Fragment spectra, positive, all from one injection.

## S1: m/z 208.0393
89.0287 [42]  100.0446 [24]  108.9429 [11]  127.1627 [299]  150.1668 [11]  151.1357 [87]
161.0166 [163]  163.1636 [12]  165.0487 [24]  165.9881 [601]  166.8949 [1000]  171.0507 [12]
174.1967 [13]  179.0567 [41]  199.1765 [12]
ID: Likely inorganic or metal-containing ion. This scan alone may not settle the call. (p = 0.77). RT 1275 s.

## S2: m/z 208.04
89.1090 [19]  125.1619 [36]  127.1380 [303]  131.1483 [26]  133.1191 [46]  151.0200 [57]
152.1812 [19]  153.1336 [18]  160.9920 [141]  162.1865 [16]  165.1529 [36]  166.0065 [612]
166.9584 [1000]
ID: Likely inorganic or metal-containing ion. This scan alone may not settle the call. (p = 0.77). RT 1295 s.

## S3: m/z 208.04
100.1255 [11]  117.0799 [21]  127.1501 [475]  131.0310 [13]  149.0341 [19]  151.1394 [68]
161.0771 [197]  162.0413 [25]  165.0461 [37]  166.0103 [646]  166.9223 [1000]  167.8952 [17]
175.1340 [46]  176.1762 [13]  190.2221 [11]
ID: Likely inorganic or metal-containing ion. This scan alone may not settle the call. (p = 0.75). RT 1283 s.

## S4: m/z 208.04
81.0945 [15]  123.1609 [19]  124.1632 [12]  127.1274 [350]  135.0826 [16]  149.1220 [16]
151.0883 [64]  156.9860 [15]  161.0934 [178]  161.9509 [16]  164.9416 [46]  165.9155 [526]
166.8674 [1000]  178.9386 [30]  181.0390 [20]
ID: Likely inorganic or metal-containing ion. This scan alone may not settle the call. (p = 0.74). RT 1277 s.

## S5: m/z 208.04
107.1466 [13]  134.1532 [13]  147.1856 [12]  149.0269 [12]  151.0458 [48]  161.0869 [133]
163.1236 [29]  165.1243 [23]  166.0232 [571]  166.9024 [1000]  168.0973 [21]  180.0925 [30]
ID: Likely inorganic or metal-containing ion. This scan alone may not settle the call. (p = 0.78). RT 1290 s.

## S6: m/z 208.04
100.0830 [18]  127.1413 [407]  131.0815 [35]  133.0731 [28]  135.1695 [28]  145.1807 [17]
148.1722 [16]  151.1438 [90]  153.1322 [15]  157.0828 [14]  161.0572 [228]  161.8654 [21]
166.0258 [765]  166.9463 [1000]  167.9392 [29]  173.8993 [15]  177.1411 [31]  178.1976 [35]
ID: Likely inorganic or metal-containing ion. This scan alone may not settle the call. (p = 0.76). RT 1271 s.

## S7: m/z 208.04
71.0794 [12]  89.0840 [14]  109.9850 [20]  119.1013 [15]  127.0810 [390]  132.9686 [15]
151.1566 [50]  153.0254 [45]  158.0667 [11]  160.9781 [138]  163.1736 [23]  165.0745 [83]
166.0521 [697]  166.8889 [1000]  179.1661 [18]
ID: Likely inorganic or metal-containing ion. (p = 0.80). RT 1269 s.

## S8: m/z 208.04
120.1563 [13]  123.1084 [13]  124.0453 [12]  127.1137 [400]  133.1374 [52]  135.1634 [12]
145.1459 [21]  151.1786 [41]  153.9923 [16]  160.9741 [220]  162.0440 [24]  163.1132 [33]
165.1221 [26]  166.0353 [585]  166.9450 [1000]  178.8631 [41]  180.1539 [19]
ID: Likely inorganic or metal-containing ion. This scan alone may not settle the call. (p = 0.76). RT 1273 s.

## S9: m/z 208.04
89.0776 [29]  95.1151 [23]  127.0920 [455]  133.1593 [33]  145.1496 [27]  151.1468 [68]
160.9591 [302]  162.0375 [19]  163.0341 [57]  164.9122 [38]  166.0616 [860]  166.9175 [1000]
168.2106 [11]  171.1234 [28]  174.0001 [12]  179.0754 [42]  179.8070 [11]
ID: Likely inorganic or metal-containing ion. This scan alone may not settle the call. (p = 0.78). RT 1288 s.

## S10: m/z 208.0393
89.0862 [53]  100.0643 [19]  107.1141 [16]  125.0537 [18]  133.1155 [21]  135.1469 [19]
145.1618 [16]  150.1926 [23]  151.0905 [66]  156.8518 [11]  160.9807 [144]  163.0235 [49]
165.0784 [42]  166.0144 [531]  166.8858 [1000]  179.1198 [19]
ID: Likely inorganic or metal-containing ion. This scan alone may not settle the call. (p = 0.76). RT 1289 s.

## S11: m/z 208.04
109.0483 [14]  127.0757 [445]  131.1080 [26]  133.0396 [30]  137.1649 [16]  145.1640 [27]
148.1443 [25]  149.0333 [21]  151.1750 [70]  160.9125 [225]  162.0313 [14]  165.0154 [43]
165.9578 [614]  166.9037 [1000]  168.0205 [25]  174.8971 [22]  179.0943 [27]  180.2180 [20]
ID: Likely inorganic or metal-containing ion. This scan alone may not settle the call. (p = 0.78). RT 1280 s.

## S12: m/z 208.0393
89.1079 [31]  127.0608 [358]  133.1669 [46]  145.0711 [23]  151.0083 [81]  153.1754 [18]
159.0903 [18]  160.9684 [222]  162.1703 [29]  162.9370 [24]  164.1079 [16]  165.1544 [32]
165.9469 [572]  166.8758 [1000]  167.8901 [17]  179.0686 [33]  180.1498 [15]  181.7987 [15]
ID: Likely inorganic or metal-containing ion. This scan alone may not settle the call. (p = 0.77). RT 1270 s.

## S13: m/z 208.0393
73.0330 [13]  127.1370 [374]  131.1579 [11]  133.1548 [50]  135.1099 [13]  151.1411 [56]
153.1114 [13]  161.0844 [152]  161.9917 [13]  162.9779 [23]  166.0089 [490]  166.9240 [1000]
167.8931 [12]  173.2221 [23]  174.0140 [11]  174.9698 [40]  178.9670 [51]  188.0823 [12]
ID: Likely inorganic or metal-containing ion. This scan alone may not settle the call. (p = 0.78). RT 1286 s.

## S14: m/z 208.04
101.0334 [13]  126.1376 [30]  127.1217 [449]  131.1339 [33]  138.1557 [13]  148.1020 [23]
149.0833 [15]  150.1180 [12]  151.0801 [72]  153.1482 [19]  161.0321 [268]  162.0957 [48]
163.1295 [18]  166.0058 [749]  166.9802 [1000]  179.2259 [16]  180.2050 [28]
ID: Likely inorganic or metal-containing ion. This scan alone may not settle the call. (p = 0.75). RT 1294 s.

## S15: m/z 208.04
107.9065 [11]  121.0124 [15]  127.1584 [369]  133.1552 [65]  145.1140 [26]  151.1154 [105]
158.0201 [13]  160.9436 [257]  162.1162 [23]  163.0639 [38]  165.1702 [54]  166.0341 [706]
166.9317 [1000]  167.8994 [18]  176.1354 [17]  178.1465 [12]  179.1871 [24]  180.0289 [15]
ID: Likely inorganic or metal-containing ion. This scan alone may not settle the call. (p = 0.78). RT 1282 s.

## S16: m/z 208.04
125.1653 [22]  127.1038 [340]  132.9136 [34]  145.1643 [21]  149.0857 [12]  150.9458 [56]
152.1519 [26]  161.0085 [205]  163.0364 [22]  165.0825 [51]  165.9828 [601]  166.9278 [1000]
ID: Likely inorganic or metal-containing ion. This scan alone may not settle the call. (p = 0.78). RT 1293 s.

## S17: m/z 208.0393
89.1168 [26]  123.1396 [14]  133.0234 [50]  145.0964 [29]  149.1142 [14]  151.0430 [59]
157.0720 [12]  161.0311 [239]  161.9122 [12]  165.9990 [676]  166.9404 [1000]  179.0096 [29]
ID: Likely inorganic or metal-containing ion. This scan alone may not settle the call. (p = 0.76). RT 1284 s.

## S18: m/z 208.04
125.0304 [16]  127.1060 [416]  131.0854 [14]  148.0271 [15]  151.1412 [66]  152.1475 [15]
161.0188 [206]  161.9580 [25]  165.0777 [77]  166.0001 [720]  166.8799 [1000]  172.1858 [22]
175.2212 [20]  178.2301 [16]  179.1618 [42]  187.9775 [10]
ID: Likely inorganic or metal-containing ion. This scan alone may not settle the call. (p = 0.75). RT 1285 s.

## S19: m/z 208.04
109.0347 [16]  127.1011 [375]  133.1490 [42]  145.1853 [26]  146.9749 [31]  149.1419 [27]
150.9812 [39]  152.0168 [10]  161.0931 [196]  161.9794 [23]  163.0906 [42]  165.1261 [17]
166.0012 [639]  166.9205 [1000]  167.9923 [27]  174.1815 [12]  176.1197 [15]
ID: Likely inorganic or metal-containing ion. This scan alone may not settle the call. (p = 0.57). RT 1276 s.

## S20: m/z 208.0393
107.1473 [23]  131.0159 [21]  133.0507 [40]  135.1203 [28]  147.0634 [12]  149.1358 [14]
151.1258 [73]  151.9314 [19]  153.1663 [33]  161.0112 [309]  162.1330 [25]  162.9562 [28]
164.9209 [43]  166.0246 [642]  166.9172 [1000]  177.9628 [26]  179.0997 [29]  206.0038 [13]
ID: Likely inorganic or metal-containing ion. This scan alone may not settle the call. (p = 0.78). RT 1234 s.

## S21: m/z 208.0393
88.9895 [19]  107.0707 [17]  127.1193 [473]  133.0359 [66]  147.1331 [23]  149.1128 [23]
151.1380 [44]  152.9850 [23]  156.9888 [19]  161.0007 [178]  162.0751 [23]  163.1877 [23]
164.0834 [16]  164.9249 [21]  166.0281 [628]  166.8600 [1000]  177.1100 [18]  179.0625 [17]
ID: Likely inorganic or metal-containing ion. This scan alone may not settle the call. (p = 0.75). RT 1278 s.

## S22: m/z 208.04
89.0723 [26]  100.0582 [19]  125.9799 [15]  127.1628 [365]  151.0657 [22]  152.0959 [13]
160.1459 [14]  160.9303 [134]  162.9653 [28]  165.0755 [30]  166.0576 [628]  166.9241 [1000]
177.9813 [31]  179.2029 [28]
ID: Likely inorganic or metal-containing ion. This scan alone may not settle the call. (p = 0.75). RT 1272 s.

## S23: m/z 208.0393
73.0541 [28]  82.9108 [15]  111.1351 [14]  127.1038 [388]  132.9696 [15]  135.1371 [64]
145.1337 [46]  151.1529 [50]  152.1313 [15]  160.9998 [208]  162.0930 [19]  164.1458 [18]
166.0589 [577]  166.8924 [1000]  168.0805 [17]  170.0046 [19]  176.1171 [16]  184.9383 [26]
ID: Likely inorganic or metal-containing ion. This scan alone may not settle the call. (p = 0.78). RT 1266 s.

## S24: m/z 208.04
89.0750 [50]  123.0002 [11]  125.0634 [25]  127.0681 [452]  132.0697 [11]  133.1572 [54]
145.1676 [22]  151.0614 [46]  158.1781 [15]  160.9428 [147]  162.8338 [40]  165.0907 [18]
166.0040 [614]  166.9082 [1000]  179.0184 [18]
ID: Likely inorganic or metal-containing ion. This scan alone may not settle the call. (p = 0.78). RT 1291 s.

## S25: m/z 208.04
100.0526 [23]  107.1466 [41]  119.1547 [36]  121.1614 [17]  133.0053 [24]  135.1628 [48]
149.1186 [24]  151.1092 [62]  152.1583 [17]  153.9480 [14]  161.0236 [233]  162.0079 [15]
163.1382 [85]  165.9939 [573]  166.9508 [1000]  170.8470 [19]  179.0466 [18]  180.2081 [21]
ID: Likely inorganic or metal-containing ion. This scan alone may not settle the call. (p = 0.78). RT 1235 s.

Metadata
Sample origin: Thalassiosira pseudonana
Instrument: Thermo Scientific LTQ FT Ultra
Preparation in this study: Extracts reconstituted in 90:10 water:acetonitrile; reverse-phase Synergi Fusion-RP column; LTQ FT Ultra, ESI positive, m/z 100-1000.
Extract: 90:10 water:acetonitrile
Method: reverse phase LC, LTQ FT Ultra, ESI positive
Dataset: MetaboLights MTBLS144 - GNPS Dissolved organic matter produced by Thalassiosira pseudonana
